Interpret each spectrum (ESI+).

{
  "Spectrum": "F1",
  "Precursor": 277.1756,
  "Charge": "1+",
  "peakList": {"277.1754": [100, "precursor"], "174.1124": [75, "C8H16NO3+"], "130.0863": [42, "C6H12NO2+"], "100.0763": [32, "C5H10NO+"], "157.0496": 10, "92.1021": 9, "90.9595": 7, "112.0761": [7, "C6H10NO+"], "122.1432": 7, "223.8596": 7, "172.2166": 6}
}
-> Ion formula probably C12H25N2O5+. (p = 0.81). RT 0.0 min. CE 30.

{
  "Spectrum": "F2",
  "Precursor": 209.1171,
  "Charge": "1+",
  "peakList": {"135.0804": [100, "C9H11O+ (loss of C3H6O2)"], "149.0234": 84, "209.1175": [25, "precursor"], "107.0493": [15, "C7H7O+"], "92.1014": 11, "145.0092": 9, "153.1018": 8, "128.1694": 7, "59.9323": 7, "76.0202": 6, "65.9397": 6, "53.9995": 6, "62.0679": 6, "62.9116": 5}
}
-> Ion formula C12H17O3+; adduct and structure open. This scan alone may not settle the call. (p = 0.93). RT 0.0 min. CE 30.

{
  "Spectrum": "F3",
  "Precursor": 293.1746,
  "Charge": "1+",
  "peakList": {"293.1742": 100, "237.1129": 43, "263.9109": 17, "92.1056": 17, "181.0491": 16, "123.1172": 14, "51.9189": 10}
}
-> Ion formula probably C17H25O4+. This scan alone may not settle the call. RT 0.0 min. CE 30.

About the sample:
Species: Homo sapiens
MS platform: Thermo Q Exactive Orbitrap
Material: cultured CD34+-derived reticulocytes
Method: lipidomics, positive mode
Extract: MeOH:MeCN:H2O (5:3:2)
Title: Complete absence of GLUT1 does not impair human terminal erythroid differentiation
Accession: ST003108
